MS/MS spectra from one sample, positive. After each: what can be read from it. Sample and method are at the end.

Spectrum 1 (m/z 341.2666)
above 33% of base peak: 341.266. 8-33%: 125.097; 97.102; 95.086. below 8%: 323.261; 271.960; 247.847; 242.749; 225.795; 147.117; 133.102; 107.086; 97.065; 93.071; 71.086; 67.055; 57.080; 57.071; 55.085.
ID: Likely Triethylene Glycol Monododecyl Ether, CCCCCCCCCCCCOCCOCCOCCO or a close isomer (C18H38O4, [M+Na]+). Class: Organooxygen compounds. Another ion of the same compound would help confirm this. Eluted at 311 s.
Peak assignments: 57.071 C4H9+ | 67.055 C5H7+ | 71.086 C5H11+ | 93.071 C7H9+ | 95.086 C7H11+ | 97.065 C6H9O+ | 97.102 C7H13+ | 107.086 C8H11+ | 125.097 C8H13O+ | 133.102 C10H13+ | 147.117 C11H15+ | 341.266 precursor

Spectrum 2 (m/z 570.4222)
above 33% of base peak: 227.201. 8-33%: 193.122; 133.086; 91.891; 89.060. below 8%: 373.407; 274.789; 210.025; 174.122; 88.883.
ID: Likely CCCCCCCCCCCC(=O)OCCOCCOCCOCCOCCOCCOCCOCCO or a close isomer (C28H56O10, [M+NH4]+). Eluted at 336 s.
Peak assignments: 89.060 C4H9O2+ | 133.086 C6H13O3+ | 193.122 C12H17O2+ | 210.025 C5H8NO8+ | 227.201 C14H27O2+
Possible structures for C28H56O10 [M+NH4]+ (probability): CCCCCCCCCCCC(=O)OCCOCCOCCOCCOCCOCCOCCOCCO, p=0.72 | not listed, p=0.28

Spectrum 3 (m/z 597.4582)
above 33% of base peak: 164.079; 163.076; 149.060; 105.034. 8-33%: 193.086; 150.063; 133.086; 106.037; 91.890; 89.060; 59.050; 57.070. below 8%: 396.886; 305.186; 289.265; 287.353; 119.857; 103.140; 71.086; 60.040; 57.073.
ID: Ion C31H65O10+, likely [M+H]+ of C31H64O10; structure open. Class: Organooxygen compounds. This scan alone may not settle the call. Eluted at 346 s.
Peak assignments: 57.070 C4H9+ | 59.050 C3H7O+ | 71.086 C5H11+ | 89.060 C4H9O2+ | 105.034 C7H5O+ | 133.086 C6H13O3+ | 149.060 C9H9O2+ | 163.076 C10H11O2+ | 193.086 C11H13O3+
Possible structures for C31H64O10 [M+H]+ (probability): CCCCCCCCCCCCCOCCOCCOCCOCCOCCOCCOCCOCCOCCO, p=0.16 | CCCCCCCCCCCOCC(C)OCC(C)OCCOCCOCCOCCOCCOCCOCCO, p=0.04 | CCCCCCCCCCOCC(C)OCC(C)OCC(C)OCCOCCOCCOCCOCCOCCO, p=0.03 | not listed, p=0.77

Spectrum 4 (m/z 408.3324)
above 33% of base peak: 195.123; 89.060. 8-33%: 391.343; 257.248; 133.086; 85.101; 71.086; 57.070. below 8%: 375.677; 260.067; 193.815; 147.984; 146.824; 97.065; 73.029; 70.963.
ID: [M+NH4]+ of C21H42O6; a weak lead is 2-[2-[2-(2-dodecoxyethoxy)ethoxy]ethoxy]ethyl formate, CCCCCCCCCCCCOCCOCCOCCOCCOC=O or something close to it. Eluted at 387 s.
Peak assignments: 57.070 C4H9+ | 71.086 C5H11+ | 73.029 C3H5O2+ | 85.101 C6H13+ | 97.065 C6H9O+ | 195.123 C8H19O5+ | 257.248 C16H33O2+
Possible structures for C21H42O6 [M+NH4]+ (probability): 2-[2-[2-(2-dodecoxyethoxy)ethoxy]ethoxy]ethyl formate, CCCCCCCCCCCCOCCOCCOCCOCCOC=O, p=0.66 | not listed, p=0.34

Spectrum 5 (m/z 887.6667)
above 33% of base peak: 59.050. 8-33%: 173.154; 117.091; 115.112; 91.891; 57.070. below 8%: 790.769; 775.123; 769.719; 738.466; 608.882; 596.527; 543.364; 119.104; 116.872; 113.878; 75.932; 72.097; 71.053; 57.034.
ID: Small ions: 173.154 C10H21O2+, 117.091 C6H13O2+, 115.112 C7H15O+, 59.050 C3H7O+, 57.070 C4H9+. Eluted at 405 s.

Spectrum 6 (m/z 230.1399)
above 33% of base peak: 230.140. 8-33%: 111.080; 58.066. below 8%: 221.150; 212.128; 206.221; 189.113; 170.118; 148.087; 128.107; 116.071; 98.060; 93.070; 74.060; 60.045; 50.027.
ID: Best ion formula, uncertain: C12H16N5+. Another ion of the same compound would help confirm this. Eluted at 612 s.

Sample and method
Source: Homo sapiens
Acquired on: Q Exactive
Material: skin swab
Study: Pharm vs Control Skin study
Tags: Skin, Metabolomics, Drugs
